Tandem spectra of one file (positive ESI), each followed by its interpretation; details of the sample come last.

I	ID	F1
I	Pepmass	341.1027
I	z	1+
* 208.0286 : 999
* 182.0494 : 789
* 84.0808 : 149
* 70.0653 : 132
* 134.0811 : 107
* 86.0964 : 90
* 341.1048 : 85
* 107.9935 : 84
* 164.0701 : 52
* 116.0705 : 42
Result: Small ions: 134.0811 C5H12NO3+, 86.0964 C5H12N+, 84.0808 C5H10N+, 70.0653 C4H8N+. tR 2.9 min.

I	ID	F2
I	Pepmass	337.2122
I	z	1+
* 337.2117 : 999 (C18H29N2O4+ precursor)
* 219.1492 : 417 (C13H19N2O+)
* 101.0597 : 330 (C5H9O2+)
* 55.0547 : 187 (C4H7+)
* 237.1595 : 162 (C13H21N2O2+)
* 83.0493 : 83 (C5H7O+)
* 191.1542 : 66 (C12H19N2+)
* 59.0495 : 32 (C3H7O+)
* 109.0759 : 30 (C6H9N2+)
* 84.0807 : 23 (C5H10N+)
Result: Tentative composition C18H29N2O4+. A better scan would help confirm this. tR 3.0 min.

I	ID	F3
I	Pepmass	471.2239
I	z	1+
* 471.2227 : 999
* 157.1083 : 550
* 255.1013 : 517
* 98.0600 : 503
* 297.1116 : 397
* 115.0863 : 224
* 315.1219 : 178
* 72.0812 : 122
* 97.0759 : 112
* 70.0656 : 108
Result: Small ions: 157.1083 C6H13N4O+, 115.0863 C5H11N2O+, 98.0600 C5H8NO+, 97.0759 C5H9N2+, 72.0812 C4H10N+, 70.0656 C4H8N+. tR 3.0 min.

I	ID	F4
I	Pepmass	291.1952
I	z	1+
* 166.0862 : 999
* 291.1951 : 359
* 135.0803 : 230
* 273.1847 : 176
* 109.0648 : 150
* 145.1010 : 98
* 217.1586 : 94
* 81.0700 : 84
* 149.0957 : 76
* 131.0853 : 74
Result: The ion is C18H27O3+. Much of the strong signal is not assigned to this ion. tR 3.0 min.

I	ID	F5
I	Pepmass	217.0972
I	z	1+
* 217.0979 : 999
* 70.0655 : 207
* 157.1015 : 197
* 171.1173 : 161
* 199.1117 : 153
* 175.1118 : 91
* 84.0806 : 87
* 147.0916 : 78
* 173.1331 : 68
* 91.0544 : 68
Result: Tentative composition C12H13N2O2+. Another ion of the same compound would help confirm this. tR 2.9 min.

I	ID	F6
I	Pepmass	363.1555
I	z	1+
* 194.0811 : 999 (C10H12NO3+)
* 152.0704 : 366 (C8H10NO2+)
* 166.0860 : 343 (C9H12NO2+)
* 275.1382 : 152 (C15H19N2O3+ (loss of C3H4O3))
* 84.0807 : 129 (C5H10N+)
* 70.0654 : 102 (C4H8N+)
* 317.1502 : 101 (C17H21N2O4+ (loss of CH2O2))
* 204.0312 : 63
* 136.0756 : 60 (C8H10NO+)
* 120.0805 : 51 (C8H10N+)
Result: Tentative composition C18H23N2O6+. tR 2.9 min.

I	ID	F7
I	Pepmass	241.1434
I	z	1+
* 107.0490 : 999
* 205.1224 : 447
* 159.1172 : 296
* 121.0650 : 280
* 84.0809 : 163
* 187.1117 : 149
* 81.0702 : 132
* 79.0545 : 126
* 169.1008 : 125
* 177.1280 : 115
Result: Losses from the precursor: 2 H2O to 205.1224, 3 H2O to 187.1117, CH2O2 + H2O to 177.1280. Small ions: 121.0650 C8H9O+, 107.0490 C7H7O+, 84.0809 C5H10N+, 81.0702 C6H9+, 79.0545 C6H7+. tR 3.0 min.

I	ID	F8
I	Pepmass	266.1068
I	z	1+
* 182.0495 : 999 (C6H8N5S+ (loss of C5H8O))
* 266.1067 : 843 (C11H16N5OS+ precursor)
* 248.0962 : 403 (C11H14N5S+ (loss of H2O))
* 231.0700 : 135 (C11H11N4S+ (loss of H2O + NH3))
* 247.1319 : 99
* 194.0495 : 99 (C7H8N5S+ (loss of C4H8O))
* 84.0808 : 71 (C5H10N+)
* 165.0231 : 62 (C6H5N4S+)
* 134.0456 : 61 (C5H4N5+)
* 81.0699 : 58 (C6H9+)
Result: Tentatively CSc1nc(NCC=C(C)CO)c2[nH]cnc2n1 (C11H15N5OS, [M+H]+). Likely class: Imidazopyrimidines. tR 3.0 min.
Possible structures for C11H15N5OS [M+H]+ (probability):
- CSc1nc(NCC=C(C)CO)c2[nH]cnc2n1: 0.70
- something else: 0.30

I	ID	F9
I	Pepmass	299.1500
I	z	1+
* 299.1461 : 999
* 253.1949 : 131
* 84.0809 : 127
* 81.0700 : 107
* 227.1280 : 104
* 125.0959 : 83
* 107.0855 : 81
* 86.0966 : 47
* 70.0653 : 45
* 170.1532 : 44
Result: Small ions: 125.0959 C8H13O+, 107.0855 C8H11+, 86.0966 C5H12N+, 84.0809 C5H10N+, 81.0700 C6H9+, 70.0653 C4H8N+. tR 3.0 min.

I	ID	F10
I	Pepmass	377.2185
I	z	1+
* 84.0808 : 999 (C5H10N+)
* 230.1537 : 512 (C15H20NO+)
* 86.0965 : 401 (C5H12N+)
* 248.1647 : 392 (C15H22NO2+)
* 130.0862 : 378 (C6H12NO2+)
* 289.2014 : 326 (C16H25N4O+ (loss of C3H4O3))
* 70.0654 : 223 (C4H8N+)
* 116.0708 : 172 (C5H10NO2+)
* 331.2107 : 78
* 332.2241 : 73
Result: Tentative composition C19H29N4O4+. tR 2.9 min.

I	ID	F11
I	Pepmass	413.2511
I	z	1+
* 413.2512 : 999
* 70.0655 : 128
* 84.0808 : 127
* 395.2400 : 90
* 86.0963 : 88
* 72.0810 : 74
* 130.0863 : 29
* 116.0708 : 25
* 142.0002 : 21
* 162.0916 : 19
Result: Losses from the precursor: H2O to 395.2400. Small ions: 130.0863 C6H12NO2+, 116.0708 C5H10NO2+, 86.0963 C5H12N+, 84.0808 C5H10N+, 72.0810 C4H10N+, 70.0655 C4H8N+. tR 3.0 min.

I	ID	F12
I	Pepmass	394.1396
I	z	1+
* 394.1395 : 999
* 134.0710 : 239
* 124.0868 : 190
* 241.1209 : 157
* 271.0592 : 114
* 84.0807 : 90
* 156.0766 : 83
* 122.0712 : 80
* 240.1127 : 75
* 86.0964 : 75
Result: Ranked ion formulas (unconfirmed): C21H20N3O5+ (score 0.83, explains 87%); C19H22F2N3O2S+ (score 0.09, explains 92%). If right, neutral C21H19N3O5, [M+H]+. If C21H20N3O5+: assigned ions: 271.0592 C15H11O5+, 240.1127 C14H14N3O+, 156.0766 C6H10N3O2+, 134.0710 C7H8N3+, 124.0868 C6H10N3+, 122.0712 C6H8N3+, 86.0964 C5H12N+, 84.0807 C5H10N+. tR 2.9 min.

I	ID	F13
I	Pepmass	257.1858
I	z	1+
* 257.1865 : 999 (C13H25N2O3+ precursor)
* 133.1011 : 127 (C10H13+)
* 239.1774 : 105
* 124.0755 : 61 (C7H10NO+)
* 86.0966 : 57 (C5H12N+)
* 196.1335 : 55 (C11H18NO2+ (loss of C2H7NO))
* 84.0809 : 55 (C5H10N+)
* 81.0700 : 50 (C6H9+)
* 203.1072 : 50
* 107.0853 : 49 (C8H11+)
Result: Tentative composition C13H25N2O3+. tR 3.0 min.

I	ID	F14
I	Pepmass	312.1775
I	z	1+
* 312.1775 : 999 (C14H27NNaO5+ precursor)
* 149.0596 : 537 (C9H9O2+)
* 295.0959 : 45
* 165.0543 : 37 (C9H9O3+)
* 294.1678 : 34 (C14H25NNaO4+ (loss of H2O))
* 123.0437 : 34 (C7H7O2+)
* 120.0806 : 33 (C8H10N+)
* 84.0809 : 31 (C5H10N+)
* 70.0653 : 28 (C4H8N+)
* 130.0861 : 14
Result: Tentative composition C14H27NNaO5+. Another ion of the same compound would help confirm this. tR 3.0 min.

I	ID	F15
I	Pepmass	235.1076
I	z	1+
* 235.1075 : 999 (C12H15N2O3+ precursor)
* 217.0970 : 889 (C12H13N2O2+ (loss of H2O))
* 191.0812 : 692 (C10H11N2O2+ (loss of C2H4O))
* 147.0914 : 174 (C9H11N2+ (loss of C3H4O3))
* 189.1020 : 169 (C11H13N2O+ (loss of CH2O2))
* 161.1071 : 51 (C10H13N2+ (loss of C2H2O3))
* 173.0707 : 49 (C10H9N2O+ (loss of C2H6O2))
* 218.1004 : 47
* 192.0847 : 29
* 145.0758 : 19
Result: Tentatively 4-(2-hydroxyethyl)-6,7-dimethyl-1H-quinoxaline-2,3-dione, Cc1cc2[nH]c(=O)c(=O)n(CCO)c2cc1C (C12H14N2O3, [M+H]+). tR 2.9 min.
Possible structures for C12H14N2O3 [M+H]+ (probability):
- 4-(2-hydroxyethyl)-6,7-dimethyl-1H-quinoxaline-2,3-dione, Cc1cc2[nH]c(=O)c(=O)n(CCO)c2cc1C: 0.56
- something else: 0.44

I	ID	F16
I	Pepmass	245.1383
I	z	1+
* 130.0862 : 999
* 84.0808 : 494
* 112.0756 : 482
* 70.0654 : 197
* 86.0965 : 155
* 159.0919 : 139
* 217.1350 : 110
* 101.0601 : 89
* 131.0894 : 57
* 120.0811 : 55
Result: Small ions: 159.0919 C10H11N2+, 120.0811 C8H10N+, 112.0756 C6H10NO+, 101.0601 C5H9O2+, 86.0965 C5H12N+, 84.0808 C5H10N+, 70.0654 C4H8N+. tR 2.9 min.

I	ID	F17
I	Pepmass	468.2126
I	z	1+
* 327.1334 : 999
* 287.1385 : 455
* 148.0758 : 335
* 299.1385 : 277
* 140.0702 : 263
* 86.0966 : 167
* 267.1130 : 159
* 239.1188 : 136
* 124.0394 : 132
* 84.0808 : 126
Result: Ranked ion formulas (unconfirmed): C25H30N3O6+ (score 0.72, explains 97%). If right, neutral C25H29N3O6, [M+H]+. If C25H30N3O6+: peaks explained: 327.1334 C18H19N2O4+, 299.1385 C17H19N2O3+, 287.1385 C16H19N2O3+, 267.1130 C16H15N2O2+, 239.1188 C15H15N2O+, 148.0758 C9H10NO+, 140.0702 C7H10NO2+, 124.0394 C6H6NO2+, 86.0966 C5H12N+, 84.0808 C5H10N+. tR 2.9 min.

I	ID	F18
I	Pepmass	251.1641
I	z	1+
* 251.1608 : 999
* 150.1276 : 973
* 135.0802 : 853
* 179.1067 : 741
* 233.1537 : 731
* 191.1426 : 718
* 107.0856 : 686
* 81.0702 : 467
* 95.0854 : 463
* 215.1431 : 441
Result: Losses from the precursor: H2O to 233.1537, 2 H2O to 215.1431, C2H4O2 to 191.1426. Small ions: 135.0802 C9H11O+, 107.0856 C8H11+, 95.0854 C7H11+, 81.0702 C6H9+. tR 2.9 min.

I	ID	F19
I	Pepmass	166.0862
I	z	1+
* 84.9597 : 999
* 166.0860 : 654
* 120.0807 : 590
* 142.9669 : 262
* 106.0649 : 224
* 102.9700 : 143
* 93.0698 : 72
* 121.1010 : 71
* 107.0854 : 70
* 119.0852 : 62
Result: Ion C9H12NO2+, likely [M+H]+ of C9H11NO2; structure open. tR 3.0 min.

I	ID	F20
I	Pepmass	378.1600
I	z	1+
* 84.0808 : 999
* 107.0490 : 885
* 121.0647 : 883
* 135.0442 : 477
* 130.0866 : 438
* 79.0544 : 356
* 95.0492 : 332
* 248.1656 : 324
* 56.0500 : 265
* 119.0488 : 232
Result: Small ions: 130.0866 C6H12NO2+, 121.0647 C8H9O+, 107.0490 C7H7O+, 95.0492 C6H7O+, 84.0808 C5H10N+, 79.0544 C6H7+, 56.0500 C3H6N+. tR 3.0 min.

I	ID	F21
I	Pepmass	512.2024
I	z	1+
* 327.1332 : 999 (C18H19N2O4+)
* 287.1384 : 412 (C16H19N2O3+)
* 140.0704 : 375 (C7H10NO2+)
* 299.1381 : 337 (C17H19N2O3+)
* 339.0974 : 323 (C18H15N2O5+)
* 148.0753 : 322 (C9H10NO+)
* 371.1223 : 271 (C19H19N2O6+)
* 353.1125 : 256 (C19H17N2O5+)
* 267.1115 : 195 (C16H15N2O2+)
* 86.0964 : 146 (C5H12N+)
Result: Tentative composition C26H30N3O8+. tR 2.9 min.

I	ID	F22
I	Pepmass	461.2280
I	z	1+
* 72.0810 : 999 (C4H10N+)
* 89.1073 : 391 (C4H13N2+)
* 137.0596 : 219 (C8H9O2+)
* 461.2261 : 154 (C24H33N2O7+ precursor)
* 70.0653 : 87 (C4H8N+)
* 327.1232 : 69 (C19H19O5+)
* 285.1119 : 65 (C17H17O4+)
* 444.2017 : 52 (C24H30NO7+ (loss of NH3))
* 86.0964 : 48 (C5H12N+)
* 84.0809 : 48 (C5H10N+)
Result: Tentative composition C24H33N2O7+. Another ion of the same compound would help confirm this. tR 3.0 min.

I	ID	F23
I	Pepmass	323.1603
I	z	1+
* 164.0705 : 999 (C9H10NO2+)
* 182.0808 : 795 (C9H12NO3+)
* 124.0757 : 544 (C7H10NO+)
* 222.1485 : 384 (C13H20NO2+)
* 204.1387 : 330 (C13H18NO+)
* 84.0808 : 306 (C5H10N+)
* 136.0756 : 236 (C8H10NO+)
* 148.0755 : 216 (C9H10NO+)
* 136.0618 : 206
* 55.0547 : 200 (C4H7+)
Result: Tentative composition C16H23N2O5+. Another ion of the same compound would help confirm this. tR 2.9 min.

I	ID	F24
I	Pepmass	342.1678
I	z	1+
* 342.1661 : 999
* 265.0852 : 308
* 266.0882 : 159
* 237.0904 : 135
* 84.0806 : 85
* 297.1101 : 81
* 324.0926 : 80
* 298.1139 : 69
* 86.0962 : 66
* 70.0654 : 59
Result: Tentative composition C18H25NNaO4+. A better scan would help confirm this. tR 3.0 min.

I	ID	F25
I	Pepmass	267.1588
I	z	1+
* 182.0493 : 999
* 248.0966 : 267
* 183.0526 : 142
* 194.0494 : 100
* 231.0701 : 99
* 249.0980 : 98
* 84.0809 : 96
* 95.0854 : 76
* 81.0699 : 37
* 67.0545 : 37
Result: The ion is C15H23O4+. A better scan would help confirm this. Much of the strong signal is not assigned to this ion. tR 3.0 min.

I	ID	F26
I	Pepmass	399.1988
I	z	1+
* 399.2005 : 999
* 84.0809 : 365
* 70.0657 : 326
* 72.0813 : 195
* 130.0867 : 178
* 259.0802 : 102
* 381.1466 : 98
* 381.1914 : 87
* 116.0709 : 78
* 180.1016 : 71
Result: Small ions: 130.0867 C6H12NO2+, 116.0709 C5H10NO2+, 84.0809 C5H10N+, 72.0813 C4H10N+, 70.0657 C4H8N+. tR 3.0 min.

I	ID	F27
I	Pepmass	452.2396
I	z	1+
* 146.0809 : 999 (C6H12NO3+)
* 259.1648 : 457 (C12H23N2O4+)
* 100.0755 : 404 (C5H10NO+)
* 86.0964 : 251 (C5H12N+)
* 84.0811 : 50 (C5H10N+)
* 241.1556 : 42 (C12H21N2O3+)
* 213.1610 : 41
* 156.0658 : 41 (C7H10NO3+)
* 70.0658 : 40 (C4H8N+)
* 173.0925 : 39
Result: Ion C22H34N3O7+, likely [M+H]+ of C22H33N3O7; structure open. Likely class: Carboxylic acids and derivatives. tR 3.0 min.

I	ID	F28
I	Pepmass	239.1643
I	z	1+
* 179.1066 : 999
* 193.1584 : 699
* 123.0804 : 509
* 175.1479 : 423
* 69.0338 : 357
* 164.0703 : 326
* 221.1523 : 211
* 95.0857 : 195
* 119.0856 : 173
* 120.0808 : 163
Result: Losses from the precursor: CH2O2 to 193.1584, CH2O2 + H2O to 175.1479. Small ions: 123.0804 C8H11O+, 119.0856 C9H11+, 95.0857 C7H11+, 69.0338 C4H5O+. tR 2.9 min.

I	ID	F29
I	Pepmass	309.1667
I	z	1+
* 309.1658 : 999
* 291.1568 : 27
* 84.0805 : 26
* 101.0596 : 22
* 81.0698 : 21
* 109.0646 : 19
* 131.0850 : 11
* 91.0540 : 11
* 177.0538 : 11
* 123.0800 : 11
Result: Losses from the precursor: H2O to 291.1568. Small ions: 131.0850 C10H11+, 109.0646 C7H9O+, 101.0596 C5H9O2+, 91.0540 C7H7+, 84.0805 C5H10N+, 81.0698 C6H9+. tR 2.9 min.

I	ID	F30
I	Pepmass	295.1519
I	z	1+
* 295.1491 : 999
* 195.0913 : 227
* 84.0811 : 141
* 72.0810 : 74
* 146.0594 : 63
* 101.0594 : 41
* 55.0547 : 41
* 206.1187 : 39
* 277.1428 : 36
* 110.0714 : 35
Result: Losses from the precursor: H2O to 277.1428. Small ions: 84.0811 C5H10N+, 72.0810 C4H10N+, 55.0547 C4H7+. tR 3.0 min.

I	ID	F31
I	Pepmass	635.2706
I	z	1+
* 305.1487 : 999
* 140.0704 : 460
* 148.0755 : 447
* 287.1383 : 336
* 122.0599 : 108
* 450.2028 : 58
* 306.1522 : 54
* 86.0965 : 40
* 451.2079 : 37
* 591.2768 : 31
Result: Small ions: 140.0704 C7H10NO2+, 122.0599 C7H8NO+. tR 3.1 min.

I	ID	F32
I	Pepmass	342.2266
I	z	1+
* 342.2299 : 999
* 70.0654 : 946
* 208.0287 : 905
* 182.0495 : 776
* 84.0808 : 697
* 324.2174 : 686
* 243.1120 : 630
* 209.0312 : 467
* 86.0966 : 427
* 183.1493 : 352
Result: Losses from the precursor: H2O to 324.2174. Small ions: 86.0966 C5H12N+, 84.0808 C5H10N+, 70.0654 C4H8N+. tR 2.9 min.

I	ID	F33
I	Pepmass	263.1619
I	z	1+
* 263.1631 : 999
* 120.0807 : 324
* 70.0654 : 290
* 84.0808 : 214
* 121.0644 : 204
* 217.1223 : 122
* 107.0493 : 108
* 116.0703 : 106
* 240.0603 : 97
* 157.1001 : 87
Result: Small ions: 84.0808 C5H10N+, 70.0654 C4H8N+. tR 3.0 min.

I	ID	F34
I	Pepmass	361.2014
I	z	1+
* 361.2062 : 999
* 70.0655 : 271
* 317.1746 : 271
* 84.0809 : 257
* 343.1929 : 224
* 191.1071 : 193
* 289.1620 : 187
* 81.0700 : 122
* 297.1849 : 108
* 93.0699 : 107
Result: Losses from the precursor: CH2O2 + H2O to 297.1849. Small ions: 93.0699 C7H9+, 84.0809 C5H10N+, 81.0700 C6H9+, 70.0655 C4H8N+. tR 3.0 min.

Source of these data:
Organism: Mus musculus
Acquired on: Q Exactive
Run details: time: pre sleep deprivation; extract: methanol-water (1:1); latitude and longitude as deposited: 42.06 N, 87.67 W; strain: C57BL/6N; treatment: BBS (control); method: C18 reverse phase, positive mode, Q Exactive; sleep: ad libitum; material: stool
Study: ONR Primary - Stool
Keywords: sleep, GNPS, ONR, Stool, Metabolomics
